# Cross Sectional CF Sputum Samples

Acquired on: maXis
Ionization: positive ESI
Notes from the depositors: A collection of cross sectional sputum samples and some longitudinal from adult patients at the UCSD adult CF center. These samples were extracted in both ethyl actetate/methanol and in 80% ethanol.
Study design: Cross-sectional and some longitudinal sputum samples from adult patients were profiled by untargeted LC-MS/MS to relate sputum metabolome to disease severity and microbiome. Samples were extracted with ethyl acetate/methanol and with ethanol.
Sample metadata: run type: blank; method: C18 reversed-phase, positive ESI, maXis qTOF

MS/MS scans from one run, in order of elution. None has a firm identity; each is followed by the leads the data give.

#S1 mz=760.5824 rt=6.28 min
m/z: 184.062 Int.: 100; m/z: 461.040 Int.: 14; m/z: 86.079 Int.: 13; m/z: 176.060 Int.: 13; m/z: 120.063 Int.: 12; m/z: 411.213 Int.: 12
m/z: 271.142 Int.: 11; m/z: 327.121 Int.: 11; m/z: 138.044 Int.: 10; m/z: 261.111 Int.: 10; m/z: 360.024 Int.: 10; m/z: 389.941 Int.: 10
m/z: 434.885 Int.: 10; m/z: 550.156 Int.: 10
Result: Ion formula probably C42H83NO8P+. Class: Glycerophospholipids. Estimated probability 0.87.

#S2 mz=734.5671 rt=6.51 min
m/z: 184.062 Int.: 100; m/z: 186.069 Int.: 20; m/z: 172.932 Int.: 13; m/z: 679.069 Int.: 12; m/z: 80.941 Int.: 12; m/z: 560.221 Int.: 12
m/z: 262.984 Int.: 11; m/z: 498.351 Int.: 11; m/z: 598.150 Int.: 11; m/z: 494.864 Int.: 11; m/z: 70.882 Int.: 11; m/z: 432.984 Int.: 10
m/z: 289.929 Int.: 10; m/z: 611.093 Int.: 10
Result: Ion formula probably C40H81NO8P+.

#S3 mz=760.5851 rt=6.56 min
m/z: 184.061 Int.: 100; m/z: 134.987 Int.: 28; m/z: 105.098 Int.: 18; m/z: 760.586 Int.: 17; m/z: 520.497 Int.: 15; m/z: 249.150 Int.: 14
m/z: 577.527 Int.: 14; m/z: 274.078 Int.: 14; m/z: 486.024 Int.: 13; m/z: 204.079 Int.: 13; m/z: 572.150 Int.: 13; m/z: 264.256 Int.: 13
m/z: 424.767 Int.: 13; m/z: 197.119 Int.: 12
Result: Ion formula probably C42H83NO8P+.

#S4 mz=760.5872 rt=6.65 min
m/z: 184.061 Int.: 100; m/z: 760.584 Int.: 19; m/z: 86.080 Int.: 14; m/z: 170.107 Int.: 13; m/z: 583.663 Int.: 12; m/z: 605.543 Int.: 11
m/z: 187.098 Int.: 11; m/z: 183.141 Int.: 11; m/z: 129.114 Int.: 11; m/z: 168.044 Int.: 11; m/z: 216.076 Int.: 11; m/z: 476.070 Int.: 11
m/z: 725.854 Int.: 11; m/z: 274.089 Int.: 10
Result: Tentatively the lipid PC 34:1 (C42H82NO8P, [M+H]+). This scan alone may not settle the call. Estimated probability 0.61.

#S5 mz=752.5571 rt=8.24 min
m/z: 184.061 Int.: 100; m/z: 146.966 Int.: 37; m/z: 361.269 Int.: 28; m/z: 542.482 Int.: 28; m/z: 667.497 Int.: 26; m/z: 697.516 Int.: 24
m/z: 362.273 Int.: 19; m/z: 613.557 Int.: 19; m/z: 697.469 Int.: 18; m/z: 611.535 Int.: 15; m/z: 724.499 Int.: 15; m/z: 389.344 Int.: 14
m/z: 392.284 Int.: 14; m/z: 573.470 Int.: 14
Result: Probably PE O-38:5, C43H78NO7P, as [M+H]+. Estimated probability 0.75.

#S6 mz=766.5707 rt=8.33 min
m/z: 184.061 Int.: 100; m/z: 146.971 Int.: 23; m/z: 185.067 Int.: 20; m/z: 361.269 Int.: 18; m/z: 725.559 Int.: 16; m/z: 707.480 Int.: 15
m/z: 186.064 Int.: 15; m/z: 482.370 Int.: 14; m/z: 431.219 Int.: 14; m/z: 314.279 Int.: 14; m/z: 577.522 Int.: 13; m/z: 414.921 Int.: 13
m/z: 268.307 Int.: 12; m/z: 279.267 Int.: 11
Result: Ion formula probably C44H81NO7P+. This scan alone may not settle the call. Estimated probability 0.72.

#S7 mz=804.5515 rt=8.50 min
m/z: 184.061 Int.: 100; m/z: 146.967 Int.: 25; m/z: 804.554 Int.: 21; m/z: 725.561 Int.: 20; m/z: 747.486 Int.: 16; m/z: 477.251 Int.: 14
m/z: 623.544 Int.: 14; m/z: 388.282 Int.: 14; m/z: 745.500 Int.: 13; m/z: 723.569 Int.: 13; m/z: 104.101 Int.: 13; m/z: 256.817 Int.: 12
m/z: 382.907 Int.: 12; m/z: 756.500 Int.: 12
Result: Ion formula probably C46H79NO8P+. This scan alone may not settle the call.

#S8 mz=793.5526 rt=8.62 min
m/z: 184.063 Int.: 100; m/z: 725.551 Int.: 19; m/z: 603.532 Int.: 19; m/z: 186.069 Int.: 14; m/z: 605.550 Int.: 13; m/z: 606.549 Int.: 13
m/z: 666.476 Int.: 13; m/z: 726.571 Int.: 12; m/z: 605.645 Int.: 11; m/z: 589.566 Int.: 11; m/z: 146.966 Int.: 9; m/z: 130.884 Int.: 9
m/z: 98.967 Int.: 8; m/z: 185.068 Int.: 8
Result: Ion formula probably C44H83KO7P+. This ion alone may not settle the call.

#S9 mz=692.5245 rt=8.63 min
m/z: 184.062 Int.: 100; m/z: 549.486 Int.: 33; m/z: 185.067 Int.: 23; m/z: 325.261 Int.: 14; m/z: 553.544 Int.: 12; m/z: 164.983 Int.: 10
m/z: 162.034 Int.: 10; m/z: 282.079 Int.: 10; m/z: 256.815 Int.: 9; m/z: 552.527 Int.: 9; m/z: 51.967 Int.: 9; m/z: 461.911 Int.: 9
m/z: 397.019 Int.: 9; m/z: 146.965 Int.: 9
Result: Ion formula probably C37H75NO8P+. This scan alone may not settle the call.

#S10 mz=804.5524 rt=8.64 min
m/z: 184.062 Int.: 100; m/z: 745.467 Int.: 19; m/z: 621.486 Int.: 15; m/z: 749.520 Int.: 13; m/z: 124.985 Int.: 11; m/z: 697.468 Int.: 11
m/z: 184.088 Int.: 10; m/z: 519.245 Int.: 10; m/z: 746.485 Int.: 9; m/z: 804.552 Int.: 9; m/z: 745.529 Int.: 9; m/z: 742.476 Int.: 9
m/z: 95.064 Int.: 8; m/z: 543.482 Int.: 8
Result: Ion formula probably C46H79NO8P+. This scan alone may not settle the call.

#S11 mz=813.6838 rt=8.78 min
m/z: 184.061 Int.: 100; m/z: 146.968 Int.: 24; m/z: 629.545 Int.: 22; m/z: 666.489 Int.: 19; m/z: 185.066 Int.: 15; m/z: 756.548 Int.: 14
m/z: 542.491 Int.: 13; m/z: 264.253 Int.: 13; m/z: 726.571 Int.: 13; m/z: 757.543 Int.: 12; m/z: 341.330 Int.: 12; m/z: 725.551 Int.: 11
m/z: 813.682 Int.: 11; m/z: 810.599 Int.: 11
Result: Ion formula probably C47H94N2O6P+. This scan alone may not settle the call.

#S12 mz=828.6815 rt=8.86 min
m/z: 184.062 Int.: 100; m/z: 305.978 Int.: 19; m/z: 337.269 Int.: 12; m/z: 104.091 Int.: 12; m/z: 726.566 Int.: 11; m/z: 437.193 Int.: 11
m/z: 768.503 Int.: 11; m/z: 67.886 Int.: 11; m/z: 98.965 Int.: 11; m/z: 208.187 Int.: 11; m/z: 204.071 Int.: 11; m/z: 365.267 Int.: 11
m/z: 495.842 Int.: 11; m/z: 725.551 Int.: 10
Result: Ion formula probably C48H95NO7P+. This scan alone may not settle the call.

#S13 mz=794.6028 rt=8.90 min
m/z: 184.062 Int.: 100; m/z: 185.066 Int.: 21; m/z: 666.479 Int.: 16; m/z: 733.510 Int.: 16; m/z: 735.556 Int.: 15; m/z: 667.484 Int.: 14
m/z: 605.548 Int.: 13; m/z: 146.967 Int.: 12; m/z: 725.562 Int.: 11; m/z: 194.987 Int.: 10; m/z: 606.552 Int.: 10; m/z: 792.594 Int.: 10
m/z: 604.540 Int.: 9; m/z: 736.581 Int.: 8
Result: Ion formula probably C46H85NO7P+. This scan alone may not settle the call.

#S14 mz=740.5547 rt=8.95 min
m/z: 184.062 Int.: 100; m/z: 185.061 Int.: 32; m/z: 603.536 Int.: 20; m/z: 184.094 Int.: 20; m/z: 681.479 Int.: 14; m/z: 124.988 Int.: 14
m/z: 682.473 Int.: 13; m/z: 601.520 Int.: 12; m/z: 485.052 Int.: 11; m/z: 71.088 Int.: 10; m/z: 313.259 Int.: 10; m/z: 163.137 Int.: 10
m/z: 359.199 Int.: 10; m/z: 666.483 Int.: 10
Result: Likely formula C40H80NO7P ([M+Na]+, ion C40H80NNaO7P+). Class: Glycerophospholipids. This scan alone may not settle the call. Estimated probability 0.85.

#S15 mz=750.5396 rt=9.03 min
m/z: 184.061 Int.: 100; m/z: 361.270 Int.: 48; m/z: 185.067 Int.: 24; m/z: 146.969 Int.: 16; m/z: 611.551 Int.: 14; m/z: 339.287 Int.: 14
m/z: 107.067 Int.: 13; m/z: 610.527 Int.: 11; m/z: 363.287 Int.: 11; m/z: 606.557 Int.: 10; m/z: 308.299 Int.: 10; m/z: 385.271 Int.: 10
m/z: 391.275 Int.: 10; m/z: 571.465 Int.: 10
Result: Tentatively the lipid PE O-38:6 (C43H76NO7P, [M+H]+). Estimated probability 0.58.

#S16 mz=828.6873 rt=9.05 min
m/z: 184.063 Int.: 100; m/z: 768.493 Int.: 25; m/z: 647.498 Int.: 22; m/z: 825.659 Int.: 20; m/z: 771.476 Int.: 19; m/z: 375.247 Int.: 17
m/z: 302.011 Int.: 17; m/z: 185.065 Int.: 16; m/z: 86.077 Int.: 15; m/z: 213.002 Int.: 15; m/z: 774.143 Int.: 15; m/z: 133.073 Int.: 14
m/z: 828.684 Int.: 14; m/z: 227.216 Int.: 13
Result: Ion formula probably C48H95NO7P+. This scan alone may not settle the call. Some main peaks are unassigned, so the spectrum may be mixed.

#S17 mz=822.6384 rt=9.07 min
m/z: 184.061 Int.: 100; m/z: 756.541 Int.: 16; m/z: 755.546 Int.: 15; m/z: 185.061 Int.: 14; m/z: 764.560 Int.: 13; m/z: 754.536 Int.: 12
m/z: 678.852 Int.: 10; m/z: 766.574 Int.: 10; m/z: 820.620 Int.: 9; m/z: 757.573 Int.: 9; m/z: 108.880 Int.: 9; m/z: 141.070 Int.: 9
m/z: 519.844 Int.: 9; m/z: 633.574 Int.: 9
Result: Tentatively the lipid PC O-40:5 (C48H88NO7P, [M+H]+). This scan alone may not settle the call. Estimated probability 0.68.

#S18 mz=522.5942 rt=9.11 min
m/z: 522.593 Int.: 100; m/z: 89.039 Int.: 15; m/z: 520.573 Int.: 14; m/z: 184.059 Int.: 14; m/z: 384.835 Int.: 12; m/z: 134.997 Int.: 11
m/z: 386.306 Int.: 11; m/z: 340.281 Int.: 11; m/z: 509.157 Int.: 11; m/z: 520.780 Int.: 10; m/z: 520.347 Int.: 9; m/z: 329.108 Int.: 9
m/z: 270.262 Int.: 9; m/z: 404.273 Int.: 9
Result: Ion formula probably C36H76N+. This scan alone may not settle the call.

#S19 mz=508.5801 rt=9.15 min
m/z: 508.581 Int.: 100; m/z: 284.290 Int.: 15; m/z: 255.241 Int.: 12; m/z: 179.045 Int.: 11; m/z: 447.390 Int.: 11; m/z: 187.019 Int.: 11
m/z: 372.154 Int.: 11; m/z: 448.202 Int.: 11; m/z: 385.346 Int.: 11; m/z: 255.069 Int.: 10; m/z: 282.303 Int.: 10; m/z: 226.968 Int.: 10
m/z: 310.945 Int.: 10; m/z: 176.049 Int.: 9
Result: Ion formula probably C35H74N+. This scan alone may not settle the call.

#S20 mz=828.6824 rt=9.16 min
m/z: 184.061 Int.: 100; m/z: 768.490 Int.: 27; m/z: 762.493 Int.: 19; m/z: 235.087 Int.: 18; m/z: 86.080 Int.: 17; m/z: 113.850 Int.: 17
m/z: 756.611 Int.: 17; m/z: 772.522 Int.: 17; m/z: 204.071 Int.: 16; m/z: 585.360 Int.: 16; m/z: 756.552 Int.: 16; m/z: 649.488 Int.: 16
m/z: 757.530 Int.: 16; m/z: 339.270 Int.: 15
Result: Ion formula probably C48H95NO7P+. This scan alone may not settle the call.

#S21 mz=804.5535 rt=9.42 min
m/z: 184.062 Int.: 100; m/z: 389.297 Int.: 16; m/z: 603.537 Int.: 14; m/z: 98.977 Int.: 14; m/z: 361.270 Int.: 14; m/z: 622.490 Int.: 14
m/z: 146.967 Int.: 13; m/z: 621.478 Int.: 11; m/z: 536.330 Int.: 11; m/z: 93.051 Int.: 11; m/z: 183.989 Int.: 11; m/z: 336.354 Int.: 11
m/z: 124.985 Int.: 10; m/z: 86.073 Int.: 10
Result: Ion formula probably C46H79NO8P+. This scan alone may not settle the call.

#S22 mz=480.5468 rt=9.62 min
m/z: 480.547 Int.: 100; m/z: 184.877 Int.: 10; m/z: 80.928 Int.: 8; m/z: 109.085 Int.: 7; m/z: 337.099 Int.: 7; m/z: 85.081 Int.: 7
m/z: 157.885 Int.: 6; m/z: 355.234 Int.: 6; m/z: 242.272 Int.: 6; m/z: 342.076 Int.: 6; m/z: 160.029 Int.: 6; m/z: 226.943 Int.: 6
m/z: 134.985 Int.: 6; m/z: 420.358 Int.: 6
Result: Ion formula probably C33H70N+. This scan alone may not settle the call.

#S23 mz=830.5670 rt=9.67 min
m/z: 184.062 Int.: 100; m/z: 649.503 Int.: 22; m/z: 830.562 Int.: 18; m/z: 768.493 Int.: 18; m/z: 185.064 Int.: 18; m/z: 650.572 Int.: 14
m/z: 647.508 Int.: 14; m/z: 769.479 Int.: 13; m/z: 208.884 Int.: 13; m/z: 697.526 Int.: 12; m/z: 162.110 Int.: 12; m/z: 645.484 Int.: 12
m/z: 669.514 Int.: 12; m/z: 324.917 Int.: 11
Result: Ion formula probably C48H81NO8P+. This scan alone may not settle the call.

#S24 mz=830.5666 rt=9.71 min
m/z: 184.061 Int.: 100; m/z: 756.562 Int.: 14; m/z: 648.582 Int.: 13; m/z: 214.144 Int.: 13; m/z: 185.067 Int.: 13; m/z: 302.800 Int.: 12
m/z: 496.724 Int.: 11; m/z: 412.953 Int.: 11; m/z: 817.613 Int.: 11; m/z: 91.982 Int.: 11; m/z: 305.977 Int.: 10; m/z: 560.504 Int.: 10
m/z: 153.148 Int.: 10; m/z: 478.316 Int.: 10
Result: Ion formula probably C48H81NO8P+. This scan alone may not settle the call.

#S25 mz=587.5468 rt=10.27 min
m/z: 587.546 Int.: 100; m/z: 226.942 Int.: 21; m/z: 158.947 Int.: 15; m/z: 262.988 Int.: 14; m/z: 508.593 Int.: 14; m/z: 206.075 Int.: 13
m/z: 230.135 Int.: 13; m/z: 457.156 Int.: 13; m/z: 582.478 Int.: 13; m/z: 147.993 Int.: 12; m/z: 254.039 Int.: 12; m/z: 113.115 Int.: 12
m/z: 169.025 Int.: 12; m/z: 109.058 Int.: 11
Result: Ion formula probably C36H72N2NaO2+. This ion alone may not settle the call. Some main peaks are unassigned, so the spectrum may be mixed.

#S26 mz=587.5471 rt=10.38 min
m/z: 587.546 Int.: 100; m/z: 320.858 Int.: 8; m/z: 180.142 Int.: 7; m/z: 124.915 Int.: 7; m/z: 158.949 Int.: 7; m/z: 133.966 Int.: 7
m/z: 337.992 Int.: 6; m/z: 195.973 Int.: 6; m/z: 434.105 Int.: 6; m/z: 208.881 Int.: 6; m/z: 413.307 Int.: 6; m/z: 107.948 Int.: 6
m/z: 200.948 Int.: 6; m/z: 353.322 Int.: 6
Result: Ion formula probably C36H72N2NaO2+. This ion alone may not settle the call.

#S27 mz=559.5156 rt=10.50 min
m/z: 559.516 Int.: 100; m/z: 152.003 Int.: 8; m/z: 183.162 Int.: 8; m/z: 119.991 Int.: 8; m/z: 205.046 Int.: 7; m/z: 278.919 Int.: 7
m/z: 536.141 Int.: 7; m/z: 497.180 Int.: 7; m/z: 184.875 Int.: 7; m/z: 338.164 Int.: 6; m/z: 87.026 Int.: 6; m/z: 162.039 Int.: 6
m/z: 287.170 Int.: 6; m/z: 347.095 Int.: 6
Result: Ion formula probably C34H68N2NaO2+. This ion alone may not settle the call.

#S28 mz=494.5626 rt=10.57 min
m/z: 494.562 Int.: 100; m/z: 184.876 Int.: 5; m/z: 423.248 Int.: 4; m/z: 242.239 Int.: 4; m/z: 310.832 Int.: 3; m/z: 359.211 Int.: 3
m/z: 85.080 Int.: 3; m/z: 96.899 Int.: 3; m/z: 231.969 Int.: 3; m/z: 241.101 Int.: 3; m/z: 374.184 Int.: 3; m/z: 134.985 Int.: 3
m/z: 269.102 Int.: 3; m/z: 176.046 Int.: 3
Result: Ion formula probably C34H72N+. This scan alone may not settle the call.

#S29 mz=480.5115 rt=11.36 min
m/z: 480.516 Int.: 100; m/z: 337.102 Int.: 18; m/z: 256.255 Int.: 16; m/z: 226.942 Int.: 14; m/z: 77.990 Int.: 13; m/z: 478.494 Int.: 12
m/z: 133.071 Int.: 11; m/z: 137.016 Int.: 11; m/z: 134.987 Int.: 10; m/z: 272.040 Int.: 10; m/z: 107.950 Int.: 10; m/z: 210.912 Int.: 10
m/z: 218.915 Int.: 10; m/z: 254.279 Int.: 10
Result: Ion formula probably C32H66NO+. This scan alone may not settle the call.

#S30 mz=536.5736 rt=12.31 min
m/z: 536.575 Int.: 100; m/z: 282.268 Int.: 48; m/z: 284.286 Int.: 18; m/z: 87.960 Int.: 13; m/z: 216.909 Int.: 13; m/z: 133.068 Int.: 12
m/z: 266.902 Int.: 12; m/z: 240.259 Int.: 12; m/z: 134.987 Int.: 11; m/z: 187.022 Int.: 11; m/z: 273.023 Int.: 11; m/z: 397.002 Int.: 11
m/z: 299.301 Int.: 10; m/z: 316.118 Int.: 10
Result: Ion formula probably C36H74NO+. This scan alone may not settle the call. Some main peaks are unassigned, so the spectrum may be mixed.
